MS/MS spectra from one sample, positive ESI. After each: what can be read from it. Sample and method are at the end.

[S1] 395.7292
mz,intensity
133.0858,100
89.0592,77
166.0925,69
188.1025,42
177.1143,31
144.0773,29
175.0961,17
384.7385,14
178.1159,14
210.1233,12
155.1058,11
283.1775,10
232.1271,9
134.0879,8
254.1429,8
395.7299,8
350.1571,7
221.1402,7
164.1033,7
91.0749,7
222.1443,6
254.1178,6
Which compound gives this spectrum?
Fragments with one fitting formula: 133.0858 C6H13O3+, 91.0749 C4H11O2+, 89.0592 C4H9O2+. Often a marker: 133.0858 (polyethylene glycol unit), 89.0592 (polyethylene glycol unit); isomers are possible. No formula scored well. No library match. Retention time: 3.4 min.

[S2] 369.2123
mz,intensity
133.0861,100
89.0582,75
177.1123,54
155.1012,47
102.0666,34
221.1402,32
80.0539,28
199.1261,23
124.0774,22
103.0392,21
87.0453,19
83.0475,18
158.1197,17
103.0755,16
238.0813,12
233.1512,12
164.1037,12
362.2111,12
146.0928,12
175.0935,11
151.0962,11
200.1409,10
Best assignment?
Reads as magnesium adduct ion (MgC15H36NO5Cl+). Retention time: 3.3 min.

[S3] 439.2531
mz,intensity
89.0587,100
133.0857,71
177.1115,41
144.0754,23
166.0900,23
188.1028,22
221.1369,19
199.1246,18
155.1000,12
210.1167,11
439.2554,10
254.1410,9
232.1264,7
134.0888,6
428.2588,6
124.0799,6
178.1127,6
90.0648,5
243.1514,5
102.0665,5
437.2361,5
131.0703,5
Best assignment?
Ion formula probably C20H39O10+. Another ion of the same compound would help confirm this. Retention time: 3.5 min.
Peak formulas, by exact mass: 89.0587 C4H9O2+ | 131.0703 C6H11O3+ | 133.0857 C6H13O3+ | 221.1369 C10H21O5+ | 439.2554 precursor

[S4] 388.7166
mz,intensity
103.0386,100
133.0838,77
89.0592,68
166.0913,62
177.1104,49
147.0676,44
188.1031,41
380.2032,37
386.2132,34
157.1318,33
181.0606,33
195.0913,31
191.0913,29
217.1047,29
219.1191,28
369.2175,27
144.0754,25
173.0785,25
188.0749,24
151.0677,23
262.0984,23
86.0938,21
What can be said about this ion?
Fragments with one fitting formula: 144.0754 C5H10N3O2+, 103.0386 C4H7O3+, 89.0592 C4H9O2+. Often a marker: 89.0592 (polyethylene glycol unit); isomers are possible. No formula scored well. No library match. Retention time: 3.3 min.

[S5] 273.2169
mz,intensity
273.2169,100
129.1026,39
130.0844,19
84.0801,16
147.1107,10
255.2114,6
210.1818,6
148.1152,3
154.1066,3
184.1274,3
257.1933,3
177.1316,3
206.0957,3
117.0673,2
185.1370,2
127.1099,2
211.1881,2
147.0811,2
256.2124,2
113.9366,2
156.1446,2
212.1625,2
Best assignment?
Ion formula probably C14H29N2O3+. A better scan would help confirm this. Retention time: 3.4 min.

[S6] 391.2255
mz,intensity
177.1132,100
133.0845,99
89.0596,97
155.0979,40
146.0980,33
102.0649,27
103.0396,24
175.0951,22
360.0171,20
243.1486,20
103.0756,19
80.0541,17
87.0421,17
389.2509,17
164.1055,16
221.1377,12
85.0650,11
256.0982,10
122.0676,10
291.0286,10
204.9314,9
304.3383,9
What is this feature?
Reads as magnesium adduct ion (MgC14H36N2O7Na+). Retention time: 3.4 min.

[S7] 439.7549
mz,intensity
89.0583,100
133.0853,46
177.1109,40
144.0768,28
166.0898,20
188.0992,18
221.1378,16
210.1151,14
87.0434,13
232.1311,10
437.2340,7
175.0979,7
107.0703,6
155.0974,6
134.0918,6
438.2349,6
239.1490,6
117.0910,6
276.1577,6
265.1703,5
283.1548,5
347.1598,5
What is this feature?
Fragments with one fitting formula: 117.0910 C6H13O2+, 107.0703 C4H11O3+, 89.0583 C4H9O2+, 87.0434 C4H7O2+. Often a marker: 89.0583 (polyethylene glycol unit); isomers are possible. No formula scored well. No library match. Retention time: 3.5 min.

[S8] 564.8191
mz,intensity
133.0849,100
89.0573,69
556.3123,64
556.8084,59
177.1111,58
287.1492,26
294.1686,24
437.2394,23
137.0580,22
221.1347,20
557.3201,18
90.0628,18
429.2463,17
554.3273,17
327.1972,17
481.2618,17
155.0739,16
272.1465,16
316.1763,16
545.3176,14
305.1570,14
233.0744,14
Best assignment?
No formula scored well. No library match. Retention time: 3.5 min.

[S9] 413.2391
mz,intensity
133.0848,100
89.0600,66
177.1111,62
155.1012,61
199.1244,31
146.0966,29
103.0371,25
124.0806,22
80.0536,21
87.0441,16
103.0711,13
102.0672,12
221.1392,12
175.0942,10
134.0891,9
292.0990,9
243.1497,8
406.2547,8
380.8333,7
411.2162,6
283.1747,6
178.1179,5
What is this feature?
Reads as magnesium adduct ion (MgC15H39N3O6S+). Retention time: 3.5 min.

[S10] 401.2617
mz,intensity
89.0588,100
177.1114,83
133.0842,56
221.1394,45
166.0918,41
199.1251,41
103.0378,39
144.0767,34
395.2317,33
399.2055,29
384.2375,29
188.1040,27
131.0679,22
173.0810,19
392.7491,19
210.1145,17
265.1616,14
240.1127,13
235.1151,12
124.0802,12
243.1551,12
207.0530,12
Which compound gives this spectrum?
Fragments with one fitting formula: 103.0378 C4H7O3+, 89.0588 C4H9O2+. Often a marker: 89.0588 (polyethylene glycol unit); isomers are possible. Ranked ion formulas (unconfirmed): C20H37N2O6+ 0.25. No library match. Retention time: 3.4 min.

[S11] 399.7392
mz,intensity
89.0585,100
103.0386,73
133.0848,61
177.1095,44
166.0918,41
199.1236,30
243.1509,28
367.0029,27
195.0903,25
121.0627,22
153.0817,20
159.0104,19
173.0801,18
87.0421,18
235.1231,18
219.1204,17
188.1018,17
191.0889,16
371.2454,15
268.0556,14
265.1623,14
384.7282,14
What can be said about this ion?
Fragments with one fitting formula: 103.0386 C4H7O3+, 89.0585 C4H9O2+. Often a marker: 89.0585 (polyethylene glycol unit); isomers are possible. No formula scored well. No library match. Retention time: 3.4 min.

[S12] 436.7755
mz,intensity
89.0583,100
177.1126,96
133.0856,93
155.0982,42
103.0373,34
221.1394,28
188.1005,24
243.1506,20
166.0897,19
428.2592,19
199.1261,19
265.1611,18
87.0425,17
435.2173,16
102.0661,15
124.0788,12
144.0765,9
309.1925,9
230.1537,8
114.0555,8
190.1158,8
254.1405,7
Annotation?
Fragments with one fitting formula: 133.0856 C6H13O3+, 89.0583 C4H9O2+. Often a marker: 133.0856 (polyethylene glycol unit), 89.0583 (polyethylene glycol unit); isomers are possible. No formula scored well. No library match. Retention time: 3.5 min.

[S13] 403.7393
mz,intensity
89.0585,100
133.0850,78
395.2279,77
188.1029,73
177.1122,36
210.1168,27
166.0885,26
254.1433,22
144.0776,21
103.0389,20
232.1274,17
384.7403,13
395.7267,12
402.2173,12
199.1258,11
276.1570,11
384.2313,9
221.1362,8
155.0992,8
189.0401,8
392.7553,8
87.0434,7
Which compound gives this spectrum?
Fragments with one fitting formula: 103.0389 C4H7O3+, 89.0585 C4H9O2+, 87.0434 C4H7O2+. Often a marker: 89.0585 (polyethylene glycol unit); isomers are possible. No formula scored well. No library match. Retention time: 3.4 min.

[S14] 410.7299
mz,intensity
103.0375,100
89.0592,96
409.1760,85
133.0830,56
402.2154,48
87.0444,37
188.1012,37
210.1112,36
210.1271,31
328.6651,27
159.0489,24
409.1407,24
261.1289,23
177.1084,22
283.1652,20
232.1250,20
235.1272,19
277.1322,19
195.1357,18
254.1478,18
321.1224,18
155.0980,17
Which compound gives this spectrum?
Fragments with one fitting formula: 103.0375 C4H7O3+, 89.0592 C4H9O2+, 87.0444 C4H7O2+. Often a marker: 89.0592 (polyethylene glycol unit); isomers are possible. No formula scored well. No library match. Retention time: 3.4 min.

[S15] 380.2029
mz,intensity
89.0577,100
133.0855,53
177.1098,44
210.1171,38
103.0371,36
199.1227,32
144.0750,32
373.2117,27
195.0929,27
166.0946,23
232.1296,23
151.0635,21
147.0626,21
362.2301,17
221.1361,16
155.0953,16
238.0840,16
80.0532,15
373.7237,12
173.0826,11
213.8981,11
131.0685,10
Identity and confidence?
Fragments with one fitting formula: 144.0750 C5H10N3O2+, 133.0855 C6H13O3+. Often a marker: 133.0855 (polyethylene glycol unit); isomers are possible. No formula scored well. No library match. Retention time: 3.3 min.

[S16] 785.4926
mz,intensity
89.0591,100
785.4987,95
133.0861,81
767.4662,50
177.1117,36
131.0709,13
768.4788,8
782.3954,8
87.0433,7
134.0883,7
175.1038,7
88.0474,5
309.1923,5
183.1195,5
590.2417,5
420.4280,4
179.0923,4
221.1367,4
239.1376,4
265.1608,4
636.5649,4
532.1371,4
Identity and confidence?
[M+NH4]+ of C34H70O18, probably HO-PEG17-OH, OCCOCCOCCOCCOCCOCCOCCOCCOCCOCCOCCOCCOCCOCCOCCOCCOCCO. What was isolated is the M+1 isotope of that ion. Retention time: 3.4 min.

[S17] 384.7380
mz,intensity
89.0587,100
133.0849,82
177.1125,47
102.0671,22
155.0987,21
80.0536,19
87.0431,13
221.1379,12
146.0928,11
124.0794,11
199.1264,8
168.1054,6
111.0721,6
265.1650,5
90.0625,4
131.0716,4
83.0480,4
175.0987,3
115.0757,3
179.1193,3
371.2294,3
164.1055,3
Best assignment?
Fragments with one fitting formula: 89.0587 C4H9O2+, 87.0431 C4H7O2+. Often a marker: 89.0587 (polyethylene glycol unit); isomers are possible. No formula scored well. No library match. Retention time: 3.4 min.

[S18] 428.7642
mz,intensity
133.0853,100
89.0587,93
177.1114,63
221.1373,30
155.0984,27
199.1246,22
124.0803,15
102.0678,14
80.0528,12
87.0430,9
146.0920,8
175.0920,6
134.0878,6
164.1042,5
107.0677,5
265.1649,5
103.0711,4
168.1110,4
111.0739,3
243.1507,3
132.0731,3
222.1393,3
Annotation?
Fragments with one fitting formula: 89.0587 C4H9O2+, 87.0430 C4H7O2+. Often a marker: 89.0587 (polyethylene glycol unit); isomers are possible. No formula scored well. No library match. Retention time: 3.5 min.

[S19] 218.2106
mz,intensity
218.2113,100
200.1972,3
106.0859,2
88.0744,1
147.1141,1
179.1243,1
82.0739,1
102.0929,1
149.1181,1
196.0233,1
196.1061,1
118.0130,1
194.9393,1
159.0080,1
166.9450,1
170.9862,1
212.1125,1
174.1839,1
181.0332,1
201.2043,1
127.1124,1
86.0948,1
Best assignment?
Ion formula probably C12H28NO2+. Retention time: 3.5 min.

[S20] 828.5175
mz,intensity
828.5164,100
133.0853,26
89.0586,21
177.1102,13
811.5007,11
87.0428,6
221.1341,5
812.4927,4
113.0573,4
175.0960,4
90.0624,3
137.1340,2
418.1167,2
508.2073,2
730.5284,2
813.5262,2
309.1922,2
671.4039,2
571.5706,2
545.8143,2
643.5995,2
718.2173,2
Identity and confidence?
[M+NH4]+ of C36H74O19, probably OCCOCCOCCOCCOCCOCCOCCOCCOCCOCCOCCOCCOCCOCCOCCOCCOCCOCCO. Retention time: 3.4 min.
Peak formulas, by exact mass: 87.0428 C4H7O2+ | 89.0586 C4H9O2+ | 133.0853 C6H13O3+ | 175.0960 C8H15O4+ | 418.1167 C13H24NO14+ | 828.5164 precursor
Structure candidates for C36H74O19 [M+NH4]+, most likely first: OCCOCCOCCOCCOCCOCCOCCOCCOCCOCCOCCOCCOCCOCCOCCOCCOCCOCCO 0.70 | something else 0.30

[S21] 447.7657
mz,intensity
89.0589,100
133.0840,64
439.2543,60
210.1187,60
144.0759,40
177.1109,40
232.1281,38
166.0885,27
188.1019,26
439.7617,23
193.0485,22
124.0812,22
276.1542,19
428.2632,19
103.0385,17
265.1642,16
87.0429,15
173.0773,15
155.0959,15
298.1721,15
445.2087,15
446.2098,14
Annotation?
Fragments with one fitting formula: 103.0385 C4H7O3+, 89.0589 C4H9O2+, 87.0429 C4H7O2+. Often a marker: 89.0589 (polyethylene glycol unit); isomers are possible. No formula scored well. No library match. Retention time: 3.5 min.

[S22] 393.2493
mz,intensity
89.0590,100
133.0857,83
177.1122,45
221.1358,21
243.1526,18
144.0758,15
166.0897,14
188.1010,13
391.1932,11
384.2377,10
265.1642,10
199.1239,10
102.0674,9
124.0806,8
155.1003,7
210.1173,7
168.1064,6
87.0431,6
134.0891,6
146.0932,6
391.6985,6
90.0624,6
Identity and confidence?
Fragments with one fitting formula: 133.0857 C6H13O3+, 89.0590 C4H9O2+, 87.0431 C4H7O2+. Often a marker: 133.0857 (polyethylene glycol unit), 89.0590 (polyethylene glycol unit); isomers are possible. Ranked ion formulas (unconfirmed): C19H37O8+ 0.13; C20H33N4O4+ 0.11. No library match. Retention time: 3.4 min.

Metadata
Source: Homo sapiens
Instrument: maXis impact HD
Preparation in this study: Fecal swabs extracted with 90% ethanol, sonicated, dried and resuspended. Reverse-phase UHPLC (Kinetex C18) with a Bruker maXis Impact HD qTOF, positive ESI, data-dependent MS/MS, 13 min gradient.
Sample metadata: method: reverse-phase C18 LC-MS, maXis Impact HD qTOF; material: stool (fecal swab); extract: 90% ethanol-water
Study: American Gut Phase 1 - Metabolomics
